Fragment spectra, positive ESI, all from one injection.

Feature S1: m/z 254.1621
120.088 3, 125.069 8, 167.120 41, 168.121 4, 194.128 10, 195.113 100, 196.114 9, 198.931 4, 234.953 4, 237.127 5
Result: [M+H]+ of C11H19N5O2; a weak lead is Verpacamide A, NC(N)=NCCCC1NC(=O)C2CCCN2C1=O or something close to it. Likely class: Carboxylic acids and derivatives. Elutes at 0.7 min.
Assigned peaks: 195.113 C10H15N2O2+ (CH5N3 lost); 194.128 C10H16N3O+ (CH4N2O lost)
Structure candidates for C11H19N5O2 [M+H]+, most likely first: Verpacamide A, NC(N)=NCCCC1NC(=O)C2CCCN2C1=O, p=0.66; not listed, p=0.34

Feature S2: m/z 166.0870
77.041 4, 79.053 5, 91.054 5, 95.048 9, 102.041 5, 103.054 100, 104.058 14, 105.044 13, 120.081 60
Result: [M+H]+ of C9H11NO2; a weak lead is Phenylalanine, NC(Cc1ccccc1)C(=O)O or something close to it. Elutes at 0.7 min.
Assigned peaks: 120.081 C8H10N+ (CH2O2 lost); 103.054 C8H7+ (CH5NO2 lost); 95.048 C6H7O+ (C3H5NO lost); 91.054 C7H7+ (C2H5NO2 lost); 79.053 C6H7+ (C3H5NO2 lost)
Structure candidates for C9H11NO2 [M+H]+, most likely first: Phenylalanine, NC(Cc1ccccc1)C(=O)O, p=0.35; not listed, p=0.65

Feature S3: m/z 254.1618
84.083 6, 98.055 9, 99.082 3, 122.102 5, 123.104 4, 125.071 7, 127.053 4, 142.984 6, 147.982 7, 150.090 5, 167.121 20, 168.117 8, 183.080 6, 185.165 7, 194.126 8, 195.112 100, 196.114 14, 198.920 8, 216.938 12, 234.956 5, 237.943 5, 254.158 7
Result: [M+H]+ of C11H19N5O2; a weak lead is Verpacamide A, NC(N)=NCCCC1NC(=O)C2CCCN2C1=O or something close to it. Likely class: Carboxylic acids and derivatives. Elutes at 0.8 min.
Assigned peaks: 254.158 C11H20N5O2+ (precursor); 195.112 C10H15N2O2+ (CH5N3 lost); 150.090 C9H12NO+; 125.071 C6H9N2O+
Structure candidates for C11H19N5O2 [M+H]+, most likely first: Verpacamide A, NC(N)=NCCCC1NC(=O)C2CCCN2C1=O, p=0.66; not listed, p=0.34

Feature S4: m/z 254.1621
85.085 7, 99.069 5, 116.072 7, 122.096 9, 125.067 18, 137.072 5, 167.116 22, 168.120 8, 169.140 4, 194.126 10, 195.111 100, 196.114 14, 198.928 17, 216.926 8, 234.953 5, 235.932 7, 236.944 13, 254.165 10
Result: Best ion formula, uncertain: C11H20N5O2+. This scan alone may not settle the call. Elutes at 0.8 min.
Assigned peaks: 137.072 C7H9N2O+; 122.096 C8H12N+; 116.072 C5H10NO2+
Structure candidates for C11H19N5O2 [M+H]+, most likely first: Verpacamide A, NC(N)=NCCCC1NC(=O)C2CCCN2C1=O, p=0.24; not listed, p=0.76

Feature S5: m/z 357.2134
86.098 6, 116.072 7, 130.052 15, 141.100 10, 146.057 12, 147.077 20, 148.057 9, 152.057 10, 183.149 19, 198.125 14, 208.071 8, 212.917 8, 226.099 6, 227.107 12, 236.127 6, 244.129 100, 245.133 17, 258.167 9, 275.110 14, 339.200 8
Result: Best ion formula, uncertain: C16H29N4O5+. Elutes at 1.6 min.
Assigned peaks: 339.200 C16H27N4O4+ (H2O lost); 258.167 C13H24NO4+ (C3H5N3O lost); 244.129 C10H18N3O4+; 236.127 C13H18NO3+; 226.099 C13H12N3O+; 183.149 C10H19N2O+; 152.057 C4H10NO5+; 147.077 C5H11N2O3+; 146.057 C4H8N3O3+; 141.100 C7H13N2O+; 116.072 C5H10NO2+; 86.098 C5H12N+
Structure candidates for C16H28N4O5 [M+H]+, most likely first: Ile-Pro-Gln, CCC(C)C(N)C(=O)N1CCCC1C(=O)NC(CCC(N)=O)C(=O)O, p=0.34; Leu-Pro-Gln, CC(C)CC(N)C(=O)N1CCCC1C(=O)NC(CCC(N)=O)C(=O)O, p=0.04; not listed, p=0.62

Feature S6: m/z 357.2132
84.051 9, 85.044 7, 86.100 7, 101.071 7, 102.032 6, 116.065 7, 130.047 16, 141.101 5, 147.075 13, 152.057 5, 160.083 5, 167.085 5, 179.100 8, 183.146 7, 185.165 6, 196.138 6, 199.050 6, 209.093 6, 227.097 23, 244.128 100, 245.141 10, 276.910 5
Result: Best ion formula, uncertain: C16H29N4O5+. Elutes at 1.7 min.
Assigned peaks: 244.128 C10H18N3O4+; 209.093 C10H13N2O3+; 185.165 C10H21N2O+; 167.085 C13H11+; 152.057 C4H10NO5+; 147.075 C5H11N2O3+; 141.101 C7H13N2O+; 102.032 C7H4N+; 101.071 C4H9N2O+
Structure candidates for C16H28N4O5 [M+H]+, most likely first: Ile-Pro-Gln, CCC(C)C(N)C(=O)N1CCCC1C(=O)NC(CCC(N)=O)C(=O)O, p=0.31; Leu-Pro-Gln, CC(C)CC(N)C(=O)N1CCCC1C(=O)NC(CCC(N)=O)C(=O)O, p=0.06; not listed, p=0.63

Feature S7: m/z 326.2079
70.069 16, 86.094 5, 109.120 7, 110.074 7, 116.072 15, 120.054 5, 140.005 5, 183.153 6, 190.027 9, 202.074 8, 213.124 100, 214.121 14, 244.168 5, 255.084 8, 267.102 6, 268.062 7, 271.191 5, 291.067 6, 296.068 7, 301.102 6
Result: C16H28N3O4+; most likely C16H27N3O4 as [M+H]+. No structure assigned. This scan alone may not settle the call. Elutes at 1.7 min.
Assigned peaks: 271.191 C15H27O4+ (CHN3 lost); 214.121 C14H16NO+; 213.124 C10H17N2O3+; 116.072 C5H10NO2+
Structure candidates for C16H27N3O4 [M+H]+, most likely first: Ile-Pro-Pro, CCC(C)C(N)C(=O)N1CCCC1C(=O)N1CCCC1C(=O)O, p=0.25; Leu-Pro-Pro, CC(C)CC(N)C(=O)N1CCCC1C(=O)N1CCCC1C(=O)O, p=0.24; Pro-Ile-Pro, CCC(C)C(NC(=O)C1CCCN1)C(=O)N1CCCC1C(=O)O, p=0.04; not listed, p=0.47

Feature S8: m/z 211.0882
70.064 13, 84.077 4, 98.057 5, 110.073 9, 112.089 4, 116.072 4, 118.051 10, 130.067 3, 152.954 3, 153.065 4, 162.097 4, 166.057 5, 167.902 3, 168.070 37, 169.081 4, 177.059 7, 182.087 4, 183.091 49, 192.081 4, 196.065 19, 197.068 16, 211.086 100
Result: C13H11N2O+; most likely C13H10N2O as [M+H]+. No structure assigned. Elutes at 1.7 min.
Assigned peaks: 211.086 C13H11N2O+ (precursor); 183.091 C12H11N2+ (CO lost); 130.067 C9H8N+ (C4H3NO lost)
Structure candidates for C13H10N2O [M+H]+, most likely first: Pyocyanin, C[n+]1c2ccccc2nc2c([O-])cccc21, p=0.39; not listed, p=0.61

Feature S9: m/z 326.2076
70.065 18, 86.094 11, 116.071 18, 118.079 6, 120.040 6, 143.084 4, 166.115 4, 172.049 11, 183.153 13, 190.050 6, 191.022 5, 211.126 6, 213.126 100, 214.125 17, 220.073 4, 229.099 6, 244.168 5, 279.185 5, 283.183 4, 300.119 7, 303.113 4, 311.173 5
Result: [M+H]+ of C16H27N3O4; a weak lead is Ile-Pro-Pro, CCC(C)C(N)C(=O)N1CCCC1C(=O)N1CCCC1C(=O)O or something close to it. Likely class: Polypeptides. Elutes at 1.8 min.
Assigned peaks: 214.125 C14H16NO+; 213.126 C15H17O+; 172.049 C9H6N3O+; 143.084 C11H11+; 116.071 C5H10NO2+; 70.065 C4H8N+
Structure candidates for C16H27N3O4 [M+H]+, most likely first: Ile-Pro-Pro, CCC(C)C(N)C(=O)N1CCCC1C(=O)N1CCCC1C(=O)O, p=0.34; Leu-Pro-Pro, CC(C)CC(N)C(=O)N1CCCC1C(=O)N1CCCC1C(=O)O, p=0.30; not listed, p=0.36

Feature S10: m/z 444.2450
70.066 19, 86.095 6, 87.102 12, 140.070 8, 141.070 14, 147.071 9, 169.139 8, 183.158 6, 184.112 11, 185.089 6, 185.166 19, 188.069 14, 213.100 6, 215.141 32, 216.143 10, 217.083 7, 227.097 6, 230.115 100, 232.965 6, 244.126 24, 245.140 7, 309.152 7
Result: C19H34N5O7+; most likely C19H33N5O7 as [M+H]+. No structure assigned. This scan alone may not settle the call. Elutes at 1.8 min.
Assigned peaks: 245.140 C12H21O5+; 244.126 C5H18N5O6+; 227.097 C5H15N4O6+; 217.083 C8H13N2O5+; 185.166 C10H21N2O+; 184.112 C13H14N+; 141.070 C11H9+; 140.070 C7H10NO2+; 86.095 C5H12N+; 70.066 C4H8N+
Structure candidates for C19H33N5O7 [M+H]+, most likely first: CC(C)C(NC(=O)C1CCCN1C(=O)C(NC(=O)C(N)CCC(N)=O)C(C)O)C(=O)O (in silico), p=0.10; not listed, p=0.90

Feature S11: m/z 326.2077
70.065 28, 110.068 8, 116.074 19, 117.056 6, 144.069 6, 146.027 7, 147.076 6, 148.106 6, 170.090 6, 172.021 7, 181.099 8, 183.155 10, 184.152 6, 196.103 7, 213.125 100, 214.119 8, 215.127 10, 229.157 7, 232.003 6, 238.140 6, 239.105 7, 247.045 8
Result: C16H28N3O4+; most likely C16H27N3O4 as [M+H]+. No structure assigned. Elutes at 1.8 min.
Assigned peaks: 239.105 C11H15N2O4+ (C5H13N lost); 214.119 C9H16N3O3+; 213.125 C10H17N2O3+; 147.076 C5H11N2O3+; 117.056 C5H9O3+; 70.065 C4H8N+
Structure candidates for C16H27N3O4 [M+H]+, most likely first: Ile-Pro-Pro, CCC(C)C(N)C(=O)N1CCCC1C(=O)N1CCCC1C(=O)O, p=0.32; Leu-Pro-Pro, CC(C)CC(N)C(=O)N1CCCC1C(=O)N1CCCC1C(=O)O, p=0.31; not listed, p=0.37

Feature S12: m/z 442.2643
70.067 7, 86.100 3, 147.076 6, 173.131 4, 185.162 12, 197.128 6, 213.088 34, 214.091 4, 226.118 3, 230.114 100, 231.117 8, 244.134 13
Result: C20H36N5O6+; most likely C20H35N5O6 as [M+H]+. No structure assigned. Elutes at 1.8 min.
Assigned peaks: 230.114 C9H16N3O4+; 213.088 C9H13N2O4+; 197.128 C10H17N2O2+; 173.131 C13H17+; 147.076 C5H11N2O3+; 70.067 C4H8N+
Structure candidates for C20H35N5O6 [M+H]+, most likely first: CCC(C)C(N)C(=O)NC(C(=O)N1CCCC1C(=O)NC(CC(N)=O)C(=O)O)C(C)C (in silico), p=0.10; CC(C)CC(N)C(=O)NC(C(=O)N1CCCC1C(=O)NC(CC(N)=O)C(=O)O)C(C)C (in silico), p=0.05; not listed, p=0.85

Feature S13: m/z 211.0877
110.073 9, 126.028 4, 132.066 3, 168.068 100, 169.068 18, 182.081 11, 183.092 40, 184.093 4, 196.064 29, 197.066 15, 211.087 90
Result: Likely Pyocyanin, C[n+]1c2ccccc2nc2c([O-])cccc21 (C13H10N2O, [M+H]+). Likely class: Diazanaphthalenes. Elutes at 1.8 min.
Assigned peaks: 211.087 C13H11N2O+ (precursor); 183.092 C12H11N2+ (CO lost)
Structure candidates for C13H10N2O [M+H]+, most likely first: Pyocyanin, C[n+]1c2ccccc2nc2c([O-])cccc21, p=0.88; not listed, p=0.12

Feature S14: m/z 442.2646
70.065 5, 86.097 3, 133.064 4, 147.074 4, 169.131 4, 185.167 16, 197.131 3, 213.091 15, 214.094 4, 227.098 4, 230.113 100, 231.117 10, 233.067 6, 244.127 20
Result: C20H36N5O6+; most likely C20H35N5O6 as [M+H]+. No structure assigned. Elutes at 1.8 min.
Assigned peaks: 233.067 C10H9N4O3+; 230.113 C9H16N3O4+; 227.098 C5H15N4O6+; 213.091 C14H13O2+; 133.064 C9H9O+; 70.065 C4H8N+
Structure candidates for C20H35N5O6 [M+H]+, most likely first: CCC(C)C(N)C(=O)NC(C(=O)N1CCCC1C(=O)NC(CC(N)=O)C(=O)O)C(C)C (in silico), p=0.10; CC(C)CC(N)C(=O)NC(C(=O)N1CCCC1C(=O)NC(CC(N)=O)C(=O)O)C(C)C (in silico), p=0.05; not listed, p=0.85

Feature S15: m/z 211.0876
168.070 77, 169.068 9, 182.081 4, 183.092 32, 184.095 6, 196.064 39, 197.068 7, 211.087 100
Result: C13H10N2O, seen as [M+H]+; assigned to Pyocyanin, C[n+]1c2ccccc2nc2c([O-])cccc21. Elutes at 1.8 min.

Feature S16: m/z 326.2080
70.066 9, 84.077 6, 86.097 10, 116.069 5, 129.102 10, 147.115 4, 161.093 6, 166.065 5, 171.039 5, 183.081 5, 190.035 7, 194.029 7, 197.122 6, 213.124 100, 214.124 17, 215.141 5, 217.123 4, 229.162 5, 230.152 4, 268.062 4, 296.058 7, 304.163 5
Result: Best ion formula, uncertain: C16H28N3O4+. Elutes at 1.8 min.
Assigned peaks: 217.123 C14H17O2+; 213.124 C10H17N2O3+; 183.081 C13H11O+; 171.039 C6H7N2O4+; 166.065 C12H8N+; 161.093 C6H13N2O3+; 147.115 C6H15N2O2+; 129.102 C6H13N2O+; 116.069 C5H10NO2+; 86.097 C5H12N+; 70.066 C4H8N+
Structure candidates for C16H27N3O4 [M+H]+, most likely first: Ile-Pro-Pro, CCC(C)C(N)C(=O)N1CCCC1C(=O)N1CCCC1C(=O)O, p=0.38; Leu-Pro-Pro, CC(C)CC(N)C(=O)N1CCCC1C(=O)N1CCCC1C(=O)O, p=0.10; not listed, p=0.52

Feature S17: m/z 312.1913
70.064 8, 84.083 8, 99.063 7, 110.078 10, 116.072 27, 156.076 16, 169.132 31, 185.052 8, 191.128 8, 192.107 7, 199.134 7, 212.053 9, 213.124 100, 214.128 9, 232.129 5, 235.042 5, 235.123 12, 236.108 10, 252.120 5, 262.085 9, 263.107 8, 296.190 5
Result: Likely Val-pro-pro, CC(C)C(N)C(=O)N1CCCC1C(=O)N1CCCC1C(=O)O or a close isomer (C15H25N3O4, [M+H]+). Elutes at 1.8 min.
Assigned peaks: 252.120 C13H18NO4+ (C2H8N2 lost); 232.129 C9H18N3O4+ (C6H8 lost); 213.124 C10H17N2O3+ (C5H9NO lost); 199.134 C11H19O3+; 191.128 C9H19O4+; 169.132 C9H17N2O+; 156.076 C6H10N3O2+; 116.072 C5H10NO2+; 70.064 C4H8N+
Structure candidates for C15H25N3O4 [M+H]+, most likely first: Val-pro-pro, CC(C)C(N)C(=O)N1CCCC1C(=O)N1CCCC1C(=O)O, p=0.43; Pro-Val-Pro, CC(C)C(NC(=O)C1CCCN1)C(=O)N1CCCC1C(=O)O, p=0.05; CCCC(N)C(=O)N1CCCC1C(=O)N1CCCC1C(=O)O (in silico), p=0.03; not listed, p=0.49

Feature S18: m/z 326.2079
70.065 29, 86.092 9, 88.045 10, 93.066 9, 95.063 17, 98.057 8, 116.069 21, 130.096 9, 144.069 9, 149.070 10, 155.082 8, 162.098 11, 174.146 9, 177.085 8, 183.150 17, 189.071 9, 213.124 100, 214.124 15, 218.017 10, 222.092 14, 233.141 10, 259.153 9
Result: C16H28N3O4+; most likely C16H27N3O4 as [M+H]+. No structure assigned. Elutes at 1.9 min.
Assigned peaks: 214.124 C14H16NO+; 213.124 C10H17N2O3+; 183.150 C10H19N2O+; 177.085 C6H13N2O4+; 155.082 C7H11N2O2+; 149.070 C8H9N2O+; 130.096 C5H12N3O+; 93.066 C2H9N2O2+; 70.065 C4H8N+
Structure candidates for C16H27N3O4 [M+H]+, most likely first: Ile-Pro-Pro, CCC(C)C(N)C(=O)N1CCCC1C(=O)N1CCCC1C(=O)O, p=0.31; Leu-Pro-Pro, CC(C)CC(N)C(=O)N1CCCC1C(=O)N1CCCC1C(=O)O, p=0.29; not listed, p=0.40

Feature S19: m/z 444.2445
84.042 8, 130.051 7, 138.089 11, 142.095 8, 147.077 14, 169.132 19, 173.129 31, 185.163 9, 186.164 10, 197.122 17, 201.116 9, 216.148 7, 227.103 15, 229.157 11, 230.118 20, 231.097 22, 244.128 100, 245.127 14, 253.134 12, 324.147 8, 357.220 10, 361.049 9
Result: C19H34N5O7+; most likely C19H33N5O7 as [M+H]+. No structure assigned. This scan alone may not settle the call. Elutes at 2.0 min.
Assigned peaks: 324.147 C16H22NO6+; 253.134 C16H17N2O+; 245.127 C9H17N4O4+; 244.128 C10H18N3O4+; 231.097 C9H15N2O5+; 230.118 C14H16NO2+; 227.103 C10H15N2O4+; 197.122 C5H17N4O4+; 173.129 C8H17N2O2+; 147.077 C5H11N2O3+; 138.089 C3H12N3O3+; 130.051 C5H8NO3+
Structure candidates for C19H33N5O7 [M+H]+, most likely first: CC(C)C(NC(=O)C(N)C(C)O)C(=O)N1CCCC1C(=O)NC(CCC(N)=O)C(=O)O (in silico), p=0.07; CCC(C)C(NC(=O)C(N)CO)C(=O)N1CCCC1C(=O)NC(CCC(N)=O)C(=O)O (in silico), p=0.05; not listed, p=0.88

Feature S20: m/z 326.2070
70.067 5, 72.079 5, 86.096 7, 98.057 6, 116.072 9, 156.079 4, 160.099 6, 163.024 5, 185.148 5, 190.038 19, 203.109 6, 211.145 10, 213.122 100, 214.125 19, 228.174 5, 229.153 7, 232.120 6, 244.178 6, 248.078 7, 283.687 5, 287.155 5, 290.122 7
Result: C16H28N3O4+; most likely C16H27N3O4 as [M+H]+. No structure assigned. Elutes at 2.0 min.
Assigned peaks: 229.153 C11H21N2O3+ (C5H7NO lost); 213.122 C10H17N2O3+; 211.145 C11H19N2O2+; 203.109 C13H15O2+; 156.079 C11H10N+; 116.072 C5H10NO2+; 86.096 C5H12N+; 72.079 C4H10N+; 70.067 C4H8N+
Structure candidates for C16H27N3O4 [M+H]+, most likely first: Ile-Pro-Pro, CCC(C)C(N)C(=O)N1CCCC1C(=O)N1CCCC1C(=O)O, p=0.33; Leu-Pro-Pro, CC(C)CC(N)C(=O)N1CCCC1C(=O)N1CCCC1C(=O)O, p=0.32; not listed, p=0.35

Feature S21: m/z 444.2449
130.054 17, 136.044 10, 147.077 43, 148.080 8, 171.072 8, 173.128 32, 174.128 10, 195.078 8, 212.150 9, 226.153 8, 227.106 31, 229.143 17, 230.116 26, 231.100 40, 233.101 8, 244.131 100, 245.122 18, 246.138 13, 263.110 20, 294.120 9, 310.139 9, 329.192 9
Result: C19H34N5O7+; most likely C19H33N5O7 as [M+H]+. No structure assigned. This scan alone may not settle the call. Elutes at 2.0 min.
Assigned peaks: 310.139 C14H20N3O5+; 263.110 C11H19O7+; 245.122 C9H17N4O4+; 227.106 C15H15O2+; 212.150 C9H18N5O+; 195.078 C9H11N2O3+; 174.128 C12H16N+; 173.128 C8H17N2O2+; 147.077 C5H11N2O3+
Structure candidates for C19H33N5O7 [M+H]+, most likely first: CC(C)C(NC(=O)C(N)C(C)O)C(=O)N1CCCC1C(=O)NC(CCC(N)=O)C(=O)O (in silico), p=0.07; CCC(C)C(NC(=O)C(N)CO)C(=O)N1CCCC1C(=O)NC(CCC(N)=O)C(=O)O (in silico), p=0.05; not listed, p=0.88

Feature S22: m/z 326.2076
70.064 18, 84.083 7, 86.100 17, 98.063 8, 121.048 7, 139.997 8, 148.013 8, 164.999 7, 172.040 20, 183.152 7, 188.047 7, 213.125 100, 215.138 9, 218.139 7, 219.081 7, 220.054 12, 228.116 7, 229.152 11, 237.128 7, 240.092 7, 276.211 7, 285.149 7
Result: C16H28N3O4+; most likely C16H27N3O4 as [M+H]+. No structure assigned. Elutes at 2.0 min.
Assigned peaks: 229.152 C11H21N2O3+ (C5H7NO lost); 218.139 C10H20NO4+; 215.138 C10H19N2O3+; 172.040 C10H6NO2+; 70.064 C4H8N+
Structure candidates for C16H27N3O4 [M+H]+, most likely first: Ile-Pro-Pro, CCC(C)C(N)C(=O)N1CCCC1C(=O)N1CCCC1C(=O)O, p=0.32; Leu-Pro-Pro, CC(C)CC(N)C(=O)N1CCCC1C(=O)N1CCCC1C(=O)O, p=0.32; not listed, p=0.36

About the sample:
Organism or sample type: Pseudomonas aeruginosa
Mass spectrometer: microTOF LC
Extract: ethyl acetate/methanol
Strain: PA14
Genotype: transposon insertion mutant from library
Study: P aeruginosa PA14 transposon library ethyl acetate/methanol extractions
